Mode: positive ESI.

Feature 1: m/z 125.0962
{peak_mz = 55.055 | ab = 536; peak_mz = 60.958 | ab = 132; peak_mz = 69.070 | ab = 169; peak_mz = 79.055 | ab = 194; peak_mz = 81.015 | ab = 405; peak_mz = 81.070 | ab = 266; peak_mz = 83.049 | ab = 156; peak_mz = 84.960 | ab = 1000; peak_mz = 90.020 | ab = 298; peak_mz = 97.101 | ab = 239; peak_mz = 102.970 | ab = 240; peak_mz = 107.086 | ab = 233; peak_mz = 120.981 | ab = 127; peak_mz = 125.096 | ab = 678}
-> Ion formula C8H13O+; adduct and structure open. RT = 168 s

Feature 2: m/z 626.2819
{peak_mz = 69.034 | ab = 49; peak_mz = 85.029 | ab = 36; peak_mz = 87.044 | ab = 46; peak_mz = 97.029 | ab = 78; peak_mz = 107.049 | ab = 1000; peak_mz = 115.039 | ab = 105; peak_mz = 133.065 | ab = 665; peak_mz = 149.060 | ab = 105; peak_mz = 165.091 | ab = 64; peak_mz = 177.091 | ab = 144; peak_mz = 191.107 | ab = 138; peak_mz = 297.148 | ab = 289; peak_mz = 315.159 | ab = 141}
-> Tentatively O=C(CCc1ccc(O)cc1)CC(CCc1ccc(O)cc1)OC1OCC(O)C(OC2OC(CO)C(O)C(O)C2O)C1O or a related isomer (C30H40O13, [M+NH4]+). Likely class: Diarylheptanoids. Estimated probability 0.53. RT = 168 s.
Peaks: 69.034 = C4H5O+ | 87.044 = C4H7O2+ | 97.029 = C5H5O2+ | 107.049 = C7H7O+ | 115.039 = C5H7O3+ | 133.065 = C9H9O+ | 149.060 = C9H9O2+ | 165.091 = C10H13O2+ | 177.091 = C11H13O2+ | 191.107 = C12H15O2+ | 297.148 = C19H21O3+ | 315.159 = C19H23O4+
Candidates for C30H40O13 [M+NH4]+, with the chance of each: O=C(CCc1ccc(O)cc1)CC(CCc1ccc(O)cc1)OC1OC(CO)C(O)C(O)C1OC1OCC(O)(CO)C1O: 0.05 | O=C(CCc1ccc(O)cc1)CC(CCc1ccc(O)cc1)OC1OC(COC2OC(CO)C(O)C2O)C(O)C(O)C1O: 0.04 | O=C(CCc1ccc(O)cc1)CC(CCc1ccc(O)cc1)OC1OC(COC2OCC(O)(CO)C2O)C(O)C(O)C1O: 0.04 | O=C(CCc1ccc(O)cc1)CC(CCc1ccc(O)cc1)OC1OCC(O)C(OC2OC(CO)C(O)C(O)C2O)C1O: 0.03 | other: 0.84

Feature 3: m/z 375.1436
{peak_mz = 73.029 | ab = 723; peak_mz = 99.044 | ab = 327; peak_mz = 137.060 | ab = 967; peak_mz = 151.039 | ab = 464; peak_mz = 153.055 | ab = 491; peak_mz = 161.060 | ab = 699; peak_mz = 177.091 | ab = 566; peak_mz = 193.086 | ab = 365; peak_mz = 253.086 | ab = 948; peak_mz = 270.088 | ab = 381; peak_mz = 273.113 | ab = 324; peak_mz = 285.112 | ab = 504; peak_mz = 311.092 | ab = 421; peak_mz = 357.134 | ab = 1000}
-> Ion formula C20H23O7+; adduct and structure open. This scan alone may not settle the call. Estimated probability 0.96. RT = 169 s.
Peaks: 73.029 = C3H5O2+ | 99.044 = C5H7O2+ | 137.060 = C8H9O2+ | 151.039 = C8H7O3+ | 153.055 = C8H9O3+ | 161.060 = C10H9O2+ | 177.091 = C11H13O2+ | 193.086 = C11H13O3+ | 253.086 = C16H13O3+ | 270.088 = C16H14O4+• | 273.113 = C16H17O4+ | 285.112 = C17H17O4+ (loss of C3H6O3) | 311.092 = C18H15O5+ (loss of C2H8O2) | 357.134 = C20H21O6+ (loss of H2O)

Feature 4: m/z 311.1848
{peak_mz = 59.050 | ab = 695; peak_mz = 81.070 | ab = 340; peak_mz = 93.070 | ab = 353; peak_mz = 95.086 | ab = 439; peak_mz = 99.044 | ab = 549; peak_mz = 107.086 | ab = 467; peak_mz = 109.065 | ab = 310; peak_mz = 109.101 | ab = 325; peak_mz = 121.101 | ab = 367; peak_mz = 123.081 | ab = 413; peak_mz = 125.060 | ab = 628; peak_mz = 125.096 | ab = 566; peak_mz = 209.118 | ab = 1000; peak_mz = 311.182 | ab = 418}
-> Ion formula probably C17H27O5+. This scan alone may not settle the call. Estimated probability 0.76. RT = 170 s.
Peaks: 59.050 = C3H7O+ | 81.070 = C6H9+ | 93.070 = C7H9+ | 95.086 = C7H11+ | 99.044 = C5H7O2+ | 107.086 = C8H11+ | 109.065 = C7H9O+ | 109.101 = C8H13+ | 125.060 = C7H9O2+ | 209.118 = C12H17O3+ | 311.182 = C17H27O5+ precursor

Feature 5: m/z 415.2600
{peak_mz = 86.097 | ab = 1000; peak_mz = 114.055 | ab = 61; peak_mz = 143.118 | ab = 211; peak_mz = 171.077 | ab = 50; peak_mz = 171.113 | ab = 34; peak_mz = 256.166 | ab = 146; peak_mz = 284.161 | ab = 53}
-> By mass alone: 171.077 C7H11N2O3+, 114.055 C5H8NO2+, 86.097 C5H12N+. RT = 170 s

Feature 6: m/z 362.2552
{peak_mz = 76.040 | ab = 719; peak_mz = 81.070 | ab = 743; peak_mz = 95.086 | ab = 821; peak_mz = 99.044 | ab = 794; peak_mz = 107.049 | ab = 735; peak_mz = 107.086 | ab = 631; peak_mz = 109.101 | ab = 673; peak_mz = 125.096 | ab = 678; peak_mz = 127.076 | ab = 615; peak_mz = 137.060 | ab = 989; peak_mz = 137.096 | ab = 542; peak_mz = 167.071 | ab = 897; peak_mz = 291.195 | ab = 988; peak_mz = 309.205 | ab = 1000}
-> Ion formula C18H36NO6+; adduct and structure open. This scan alone may not settle the call. Estimated probability 0.91. RT = 171 s.
Peaks: 81.070 = C6H9+ | 95.086 = C7H11+ | 99.044 = C5H7O2+ | 107.049 = C7H7O+ | 107.086 = C8H11+ | 109.101 = C8H13+ | 127.076 = C7H11O2+ | 137.060 = C8H9O2+ | 137.096 = C9H13O+ | 167.071 = C9H11O3+ | 291.195 = C18H27O3+ (loss of H9NO3) | 309.205 = C18H29O4+ (loss of 2 H2O + NH3)

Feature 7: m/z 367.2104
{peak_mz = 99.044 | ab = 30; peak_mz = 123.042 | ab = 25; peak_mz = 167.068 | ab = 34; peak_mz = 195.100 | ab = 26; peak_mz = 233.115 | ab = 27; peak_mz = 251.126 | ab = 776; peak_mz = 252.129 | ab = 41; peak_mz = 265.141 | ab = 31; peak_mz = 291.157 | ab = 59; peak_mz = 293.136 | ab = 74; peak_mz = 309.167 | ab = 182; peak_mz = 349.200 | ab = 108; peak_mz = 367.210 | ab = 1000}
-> Ion C18H32NaO6+, likely [M+Na]+ of C18H32O6; structure open. Estimated probability 0.87. RT = 174 s.
Peaks: 167.068 = C7H12NaO3+ | 251.126 = C12H20NaO4+ | 291.157 = C15H24NaO4+ (loss of C3H8O2) | 293.136 = C14H22NaO5+ (loss of C4H10O) | 309.167 = C15H26NaO5+ (loss of C3H6O) | 349.200 = C18H30NaO5+ (loss of H2O) | 367.210 = C18H32NaO6+ precursor

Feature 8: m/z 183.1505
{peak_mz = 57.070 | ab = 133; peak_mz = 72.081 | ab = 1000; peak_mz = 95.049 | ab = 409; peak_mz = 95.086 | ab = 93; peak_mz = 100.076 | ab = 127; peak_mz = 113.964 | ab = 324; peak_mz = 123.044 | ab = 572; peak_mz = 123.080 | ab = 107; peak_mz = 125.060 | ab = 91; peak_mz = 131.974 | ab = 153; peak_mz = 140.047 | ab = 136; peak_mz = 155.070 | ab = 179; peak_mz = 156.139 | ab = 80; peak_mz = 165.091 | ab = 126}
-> Ion formula probably C10H19N2O+. Estimated probability 0.89. RT = 175 s.
Peaks: 57.070 = C4H9+ | 72.081 = C4H10N+ | 95.049 = C6H7O+ (loss of C4H12N2) | 95.086 = C7H11+ (loss of C3H8N2O) | 100.076 = C5H10NO+ (loss of C5H9N) | 156.139 = C9H18NO+ (loss of HCN)

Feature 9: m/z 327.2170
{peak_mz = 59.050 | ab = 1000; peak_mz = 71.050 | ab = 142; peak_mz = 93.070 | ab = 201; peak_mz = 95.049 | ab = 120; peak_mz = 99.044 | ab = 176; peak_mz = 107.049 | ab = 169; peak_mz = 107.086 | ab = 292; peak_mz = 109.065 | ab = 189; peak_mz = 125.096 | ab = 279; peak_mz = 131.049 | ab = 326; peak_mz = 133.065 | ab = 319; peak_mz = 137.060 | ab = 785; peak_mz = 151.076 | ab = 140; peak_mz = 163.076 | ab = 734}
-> Ion C18H31O5+, likely [M+H]+ of C18H30O5; structure open. Estimated probability 0.80. RT = 176 s.
Peaks: 59.050 = C3H7O+ | 71.050 = C4H7O+ | 93.070 = C7H9+ | 95.049 = C6H7O+ | 99.044 = C5H7O2+ | 107.049 = C7H7O+ | 107.086 = C8H11+ | 109.065 = C7H9O+ | 131.049 = C9H7O+ | 133.065 = C9H9O+ | 137.060 = C8H9O2+ | 151.076 = C9H11O2+ | 163.076 = C10H11O2+

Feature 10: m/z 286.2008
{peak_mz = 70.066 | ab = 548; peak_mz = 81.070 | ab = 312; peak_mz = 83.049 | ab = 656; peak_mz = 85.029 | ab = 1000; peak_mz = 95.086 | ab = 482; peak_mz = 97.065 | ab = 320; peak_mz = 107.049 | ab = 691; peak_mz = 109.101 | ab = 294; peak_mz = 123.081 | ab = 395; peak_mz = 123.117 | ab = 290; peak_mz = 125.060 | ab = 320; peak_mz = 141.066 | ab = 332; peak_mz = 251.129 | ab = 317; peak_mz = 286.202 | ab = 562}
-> Ion formula probably C15H28NO4+. Estimated probability 0.68. RT = 176 s.
Peaks: 70.066 = C4H8N+ | 81.070 = C6H9+ | 83.049 = C5H7O+ | 85.029 = C4H5O2+ | 95.086 = C7H11+ | 97.065 = C6H9O+ | 107.049 = C7H7O+ | 109.101 = C8H13+ | 123.117 = C9H15+ | 125.060 = C7H9O2+ | 286.202 = C15H28NO4+ precursor
Candidates for C15H24O4 [M+NH4]+, with the chance of each: CC(C)(O)C1=CC2C(C)(O)CCC(O)C2(C)CC1=O: 0.06 | Heyneanone B, CC1=CC(=O)C(=C(C)C)CC(O)C(C)(O)CCC1O: 0.05 | other: 0.89

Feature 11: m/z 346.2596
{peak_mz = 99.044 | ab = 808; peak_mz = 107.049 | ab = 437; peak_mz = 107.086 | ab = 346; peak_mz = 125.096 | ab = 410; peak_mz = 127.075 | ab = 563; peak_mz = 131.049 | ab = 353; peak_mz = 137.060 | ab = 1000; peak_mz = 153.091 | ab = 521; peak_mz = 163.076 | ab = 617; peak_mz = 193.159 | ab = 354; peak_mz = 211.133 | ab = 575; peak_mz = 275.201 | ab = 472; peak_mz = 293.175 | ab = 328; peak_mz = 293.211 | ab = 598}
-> Ion C18H36NO5+, likely [M+NH4]+ of C18H32O5; structure open. Estimated probability 0.87. RT = 176 s.
Peaks: 99.044 = C5H7O2+ | 107.049 = C7H7O+ | 107.086 = C8H11+ | 127.075 = C7H11O2+ | 131.049 = C9H7O+ | 137.060 = C8H9O2+ | 153.091 = C9H13O2+ | 163.076 = C10H11O2+ | 275.201 = C18H27O2+ (loss of H9NO3) | 293.211 = C18H29O3+ (loss of 2 H2O + NH3)

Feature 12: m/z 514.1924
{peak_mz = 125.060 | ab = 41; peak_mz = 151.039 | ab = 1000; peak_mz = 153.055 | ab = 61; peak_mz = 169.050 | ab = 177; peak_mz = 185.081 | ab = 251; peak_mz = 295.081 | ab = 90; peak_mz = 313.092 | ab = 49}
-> Tentatively COc1cc(C(=O)OCC2OC(Oc3cc(OC)c(OC)c(OC)c3)C(O)C(O)C2O)ccc1O or a related isomer (C23H28O12, [M+NH4]+). Estimated probability 0.53. RT = 177 s.
Peaks: 125.060 = C7H9O2+ | 151.039 = C8H7O3+ | 153.055 = C8H9O3+ | 169.050 = C8H9O4+ | 185.081 = C9H13O4+ | 295.081 = C14H15O7+ | 313.092 = C14H17O8+
Candidates for C23H28O12 [M+NH4]+, with the chance of each: COc1cc(C(=O)OCC2OC(Oc3cc(OC)c(OC)c(OC)c3)C(O)C(O)C2O)ccc1O: 0.30 | other: 0.70

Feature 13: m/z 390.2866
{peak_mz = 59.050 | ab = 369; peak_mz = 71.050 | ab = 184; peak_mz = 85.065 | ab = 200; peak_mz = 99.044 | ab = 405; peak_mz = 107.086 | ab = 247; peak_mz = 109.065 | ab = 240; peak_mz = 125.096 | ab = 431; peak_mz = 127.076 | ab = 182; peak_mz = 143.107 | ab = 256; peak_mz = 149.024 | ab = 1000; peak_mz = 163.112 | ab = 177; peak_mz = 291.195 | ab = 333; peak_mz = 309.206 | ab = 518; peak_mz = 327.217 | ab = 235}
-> Ion formula probably C20H40NO6+. This scan alone may not settle the call. Estimated probability 0.87. RT = 177 s.
Peaks: 59.050 = C3H7O+ | 71.050 = C4H7O+ | 85.065 = C5H9O+ | 99.044 = C5H7O2+ | 107.086 = C8H11+ | 109.065 = C7H9O+ | 127.076 = C7H11O2+ | 143.107 = C8H15O2+ | 149.024 = C8H5O3+ | 163.112 = C11H15O+ | 291.195 = C18H27O3+ (loss of C2H13NO3) | 309.206 = C18H29O4+ (loss of C2H11NO2) | 327.217 = C18H31O5+ (loss of C2H9NO)

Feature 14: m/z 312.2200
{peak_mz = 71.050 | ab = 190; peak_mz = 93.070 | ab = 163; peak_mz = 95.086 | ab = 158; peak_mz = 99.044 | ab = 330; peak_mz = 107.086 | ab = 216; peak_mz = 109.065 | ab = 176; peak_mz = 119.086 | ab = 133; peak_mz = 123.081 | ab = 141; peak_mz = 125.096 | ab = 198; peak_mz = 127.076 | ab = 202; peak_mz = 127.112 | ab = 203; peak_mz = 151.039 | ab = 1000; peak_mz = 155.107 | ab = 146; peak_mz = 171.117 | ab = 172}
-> By mass alone: 119.086 C9H11+, 107.086 C8H11+, 95.086 C7H11+, 93.070 C7H9+, 71.050 C4H7O+. RT = 178 s

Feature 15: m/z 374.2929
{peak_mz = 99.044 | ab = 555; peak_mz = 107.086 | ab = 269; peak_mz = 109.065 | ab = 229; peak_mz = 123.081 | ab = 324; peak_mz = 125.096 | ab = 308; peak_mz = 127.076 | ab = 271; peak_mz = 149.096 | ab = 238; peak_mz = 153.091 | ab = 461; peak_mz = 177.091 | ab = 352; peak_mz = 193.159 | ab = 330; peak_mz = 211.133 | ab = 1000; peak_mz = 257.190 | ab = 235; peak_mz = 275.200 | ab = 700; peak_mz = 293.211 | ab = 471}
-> By mass alone: 127.076 C7H11O2+, 109.065 C7H9O+, 107.086 C8H11+. RT = 178 s

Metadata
Organism or sample type: Homo sapiens
Mass spectrometer: Q Exactive
Material: nasal cavity
Clinical group: healthy
Method: C18 positive ESI, Q Exactive
Extract: ethanol-water (9:1)
Dataset: Amerindians UrbanizationGradient
